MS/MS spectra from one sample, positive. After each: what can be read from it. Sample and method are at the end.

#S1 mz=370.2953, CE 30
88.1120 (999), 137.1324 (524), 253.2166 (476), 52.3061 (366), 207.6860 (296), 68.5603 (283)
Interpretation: Peaks explained: 253.2166 C16H29O2+, 137.1324 C10H17+, 88.1120 C5H14N+. Ion formula C21H40NO4+; adduct and structure open. The spectrum may be mixed. Retention time: 1.8 min.

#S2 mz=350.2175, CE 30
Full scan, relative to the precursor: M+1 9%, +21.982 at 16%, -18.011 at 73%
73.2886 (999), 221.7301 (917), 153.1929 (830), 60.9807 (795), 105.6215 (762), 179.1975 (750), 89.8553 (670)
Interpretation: Ion formula C16H32NO7+; adduct and structure open. A better scan would help confirm this. Much of the strong signal is not assigned to this ion. Retention time: 1.8 min.

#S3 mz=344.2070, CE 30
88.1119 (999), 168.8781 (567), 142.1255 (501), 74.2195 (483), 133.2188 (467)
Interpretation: Tentative composition C17H30NO6+. This ion alone may not settle the call. Much of the strong signal is not assigned to this ion. The spectrum may be mixed. Retention time: 1.8 min.

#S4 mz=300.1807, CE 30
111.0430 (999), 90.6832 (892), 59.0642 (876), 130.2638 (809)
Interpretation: Tentative composition C15H26NO5+. A better scan would help confirm this. Much of the strong signal is not assigned to this ion. The spectrum may be mixed. Retention time: 1.8 min.

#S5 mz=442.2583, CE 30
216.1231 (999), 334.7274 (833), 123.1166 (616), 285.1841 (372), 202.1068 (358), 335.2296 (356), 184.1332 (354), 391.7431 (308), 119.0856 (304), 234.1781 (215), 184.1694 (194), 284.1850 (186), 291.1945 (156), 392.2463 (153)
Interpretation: Low-mass fragments fit 123.1166 C9H15+, 119.0856 C9H11+. The spectrum may be mixed. Retention time: 1.8 min.

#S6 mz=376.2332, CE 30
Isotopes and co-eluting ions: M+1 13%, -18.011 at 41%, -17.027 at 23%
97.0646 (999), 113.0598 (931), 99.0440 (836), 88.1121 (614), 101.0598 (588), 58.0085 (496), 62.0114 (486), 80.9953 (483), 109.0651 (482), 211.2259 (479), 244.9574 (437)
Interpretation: Tentative composition C18H34NO7+. A better scan would help confirm this. Retention time: 1.8 min.

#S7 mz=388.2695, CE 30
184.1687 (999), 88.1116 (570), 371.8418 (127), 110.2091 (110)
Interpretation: Tentative composition C20H38NO6+. A better scan would help confirm this. The spectrum may be mixed. Retention time: 1.8 min.

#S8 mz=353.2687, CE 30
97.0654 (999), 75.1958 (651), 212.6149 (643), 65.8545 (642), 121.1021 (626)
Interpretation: Tentative composition C21H37O4+. A better scan would help confirm this. The spectrum may be mixed. Retention time: 1.8 min.

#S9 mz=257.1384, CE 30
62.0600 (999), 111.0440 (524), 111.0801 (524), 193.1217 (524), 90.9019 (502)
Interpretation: Precursor loses CH2O2 + H2O to 193.1217, C6H10O4 to 111.0801. Ion formula C13H21O5+; adduct and structure open. This ion alone may not settle the call. The spectrum may be mixed. Retention time: 1.8 min.

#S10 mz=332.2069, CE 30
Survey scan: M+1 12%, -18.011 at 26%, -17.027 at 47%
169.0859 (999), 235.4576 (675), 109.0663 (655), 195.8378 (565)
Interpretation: Tentative composition C16H30NO6+. A better scan would help confirm this. Retention time: 1.8 min.

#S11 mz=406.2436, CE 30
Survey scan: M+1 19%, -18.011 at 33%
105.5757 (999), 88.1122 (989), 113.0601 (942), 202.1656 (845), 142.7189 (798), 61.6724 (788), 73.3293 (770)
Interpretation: Tentative composition C19H36NO8+. A better scan would help confirm this. Much of the strong signal is not assigned to this ion. Retention time: 1.7 min.

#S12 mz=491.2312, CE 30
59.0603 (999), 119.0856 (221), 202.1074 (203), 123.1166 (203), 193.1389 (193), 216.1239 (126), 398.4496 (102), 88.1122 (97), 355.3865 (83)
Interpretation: Low-mass fragments fit 123.1166 C9H15+, 119.0856 C9H11+, 88.1122 C5H14N+, 59.0603 C2H7N2+. The spectrum may be mixed. Retention time: 1.8 min.

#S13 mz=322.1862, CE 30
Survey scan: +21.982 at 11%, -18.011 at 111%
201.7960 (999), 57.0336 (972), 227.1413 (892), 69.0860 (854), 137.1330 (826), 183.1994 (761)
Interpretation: Tentative composition C14H28NO7+. This ion alone may not settle the call. Much of the strong signal is not assigned to this ion. Retention time: 1.8 min.

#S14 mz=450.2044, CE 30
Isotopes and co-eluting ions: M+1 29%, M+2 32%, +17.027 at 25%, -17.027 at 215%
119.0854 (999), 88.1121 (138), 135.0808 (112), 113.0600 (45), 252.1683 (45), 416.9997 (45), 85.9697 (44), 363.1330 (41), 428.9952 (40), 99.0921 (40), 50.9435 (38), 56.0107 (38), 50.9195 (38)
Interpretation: Low-mass fragments fit 119.0854 C9H11+, 88.1121 C5H14N+. Retention time: 1.8 min.

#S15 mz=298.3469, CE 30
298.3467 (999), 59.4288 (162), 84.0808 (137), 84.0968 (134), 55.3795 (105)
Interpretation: Tentative composition C20H44N+. A better scan would help confirm this. The spectrum may be mixed. Retention time: 1.8 min.

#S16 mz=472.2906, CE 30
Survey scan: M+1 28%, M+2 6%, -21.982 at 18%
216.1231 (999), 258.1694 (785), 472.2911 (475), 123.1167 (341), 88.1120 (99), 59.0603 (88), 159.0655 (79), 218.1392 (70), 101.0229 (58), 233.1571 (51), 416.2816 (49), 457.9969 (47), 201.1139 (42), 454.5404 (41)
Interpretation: Low-mass fragments fit 123.1167 C9H15+, 101.0229 C4H5O3+, 88.1120 C5H14N+, 59.0603 C2H7N2+. Retention time: 1.8 min.

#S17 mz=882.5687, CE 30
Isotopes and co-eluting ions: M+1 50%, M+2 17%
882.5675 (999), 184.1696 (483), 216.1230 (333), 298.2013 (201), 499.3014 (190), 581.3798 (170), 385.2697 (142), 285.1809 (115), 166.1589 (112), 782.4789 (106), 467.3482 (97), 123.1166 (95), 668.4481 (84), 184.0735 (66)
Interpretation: Low-mass fragments fit 166.1589 C11H20N+, 123.1166 C9H15+. Retention time: 1.8 min.

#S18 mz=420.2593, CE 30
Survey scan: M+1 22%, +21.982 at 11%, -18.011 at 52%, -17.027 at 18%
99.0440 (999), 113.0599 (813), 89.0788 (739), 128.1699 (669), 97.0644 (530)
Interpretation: Fragments: 113.0599 C6H9O2+, 99.0440 C5H7O2+, 97.0644 C6H9O+. Tentative composition C20H38NO8+. Retention time: 1.7 min.

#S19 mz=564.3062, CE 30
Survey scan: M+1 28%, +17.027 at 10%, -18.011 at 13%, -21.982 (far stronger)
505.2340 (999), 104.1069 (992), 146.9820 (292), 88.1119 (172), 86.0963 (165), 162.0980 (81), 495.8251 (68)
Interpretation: Ion formula C28H48NNaO7P+; adduct and structure open. Retention time: 1.8 min.

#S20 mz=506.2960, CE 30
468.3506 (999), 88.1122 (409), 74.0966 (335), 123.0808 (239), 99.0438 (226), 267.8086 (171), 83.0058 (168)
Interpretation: Low-mass fragments fit 99.0438 C5H7O2+, 88.1122 C5H14N+, 74.0966 C4H12N+. The spectrum may be mixed. Retention time: 1.8 min.

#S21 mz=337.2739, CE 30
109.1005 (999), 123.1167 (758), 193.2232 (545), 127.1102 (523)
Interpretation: Peaks explained: 123.1167 C9H15+, 109.1005 C8H13+. Tentative composition C21H37O3+. The spectrum may be mixed. Retention time: 1.8 min.
Candidates, with the chance of each: Rioprostil, CCCCC(C)(O)CC=CC1C(O)CC(=O)C1CCCCCCCO as [M+H-H2O]+: 30%; CC(C)=CCC(C)(O)C(C)CCCC1(C)OCC(=CCO)CCC1O as [M+H-H2O]+: 15%; 3,7-dimethylocta-2,6-dienyl 4-oxoundecanoate, CCCCCCCC(=O)CCC(=O)OCC=C(C)CCC=C(C)C as [M+H]+: 5%; other: 50%

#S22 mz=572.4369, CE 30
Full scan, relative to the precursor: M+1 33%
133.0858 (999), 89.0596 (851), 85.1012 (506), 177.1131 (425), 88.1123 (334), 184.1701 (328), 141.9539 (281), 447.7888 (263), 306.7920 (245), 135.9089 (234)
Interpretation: Tentative composition C28H62NO10+. Retention time: 1.8 min.

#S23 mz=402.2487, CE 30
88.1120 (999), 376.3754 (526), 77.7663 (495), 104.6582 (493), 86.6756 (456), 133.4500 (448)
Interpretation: Tentative composition C20H36NO7+. A better scan would help confirm this. Much of the strong signal is not assigned to this ion. The spectrum may be mixed. Retention time: 1.8 min.

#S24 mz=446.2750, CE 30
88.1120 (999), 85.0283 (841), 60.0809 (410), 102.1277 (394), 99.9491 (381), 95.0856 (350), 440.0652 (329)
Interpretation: Likely formula C22H39NO8 ([M+H]+, ion C22H40NO8+). Likely class: Fatty Acyls. A better scan would help confirm this. The spectrum may be mixed. Retention time: 1.8 min.

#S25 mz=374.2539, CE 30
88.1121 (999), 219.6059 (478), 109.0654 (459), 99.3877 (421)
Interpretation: Tentative composition C19H36NO6+. The spectrum may be mixed. Retention time: 1.8 min.

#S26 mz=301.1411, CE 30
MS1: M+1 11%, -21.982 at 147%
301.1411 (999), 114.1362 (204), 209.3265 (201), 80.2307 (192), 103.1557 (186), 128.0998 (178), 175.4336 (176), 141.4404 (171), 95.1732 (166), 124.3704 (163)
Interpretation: Ion formula C16H22NaO4+; adduct and structure open. A better scan would help confirm this. Much of the strong signal is not assigned to this ion. Retention time: 1.8 min.

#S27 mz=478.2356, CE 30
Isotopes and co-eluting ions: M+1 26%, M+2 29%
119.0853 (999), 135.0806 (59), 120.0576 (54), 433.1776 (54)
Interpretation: Low-mass fragments fit 135.0806 C9H11O+, 119.0853 C9H11+. Tentative formulas, best first: C26H37ClNO5+, score 0.13. Retention time: 1.8 min.

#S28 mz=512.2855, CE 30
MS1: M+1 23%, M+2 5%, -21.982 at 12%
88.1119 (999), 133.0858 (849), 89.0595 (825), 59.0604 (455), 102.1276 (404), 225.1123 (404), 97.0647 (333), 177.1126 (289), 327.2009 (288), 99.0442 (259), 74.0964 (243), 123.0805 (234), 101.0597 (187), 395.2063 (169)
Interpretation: Fragments: 225.1123 C12H17O4+, 133.0858 C6H13O3+, 89.0595 C4H9O2+. Tentative composition C26H42NO9+. Retention time: 1.7 min.

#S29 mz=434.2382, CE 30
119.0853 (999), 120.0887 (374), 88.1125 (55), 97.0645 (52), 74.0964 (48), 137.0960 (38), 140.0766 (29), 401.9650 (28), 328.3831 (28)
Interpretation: Low-mass fragments fit 119.0853 C9H11+, 97.0645 C6H9O+. The spectrum may be mixed. Retention time: 1.8 min.

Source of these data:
Source: Caenorhabditis elegans
Instrument: Thermo Orbitrap ID-X Tribrid
This injection: genotype: osm-8(dr170) mutant; material: whole worms (day 1 adults); time: day 1 adult; medium: NGM plates with OP50, 51 mM NaCl; method: positive mode lipidomics, C18; sample source: C.Elegans tissue
Project: Soma to neuron communication links stress adaptation to stress avoidance behavior
Accession: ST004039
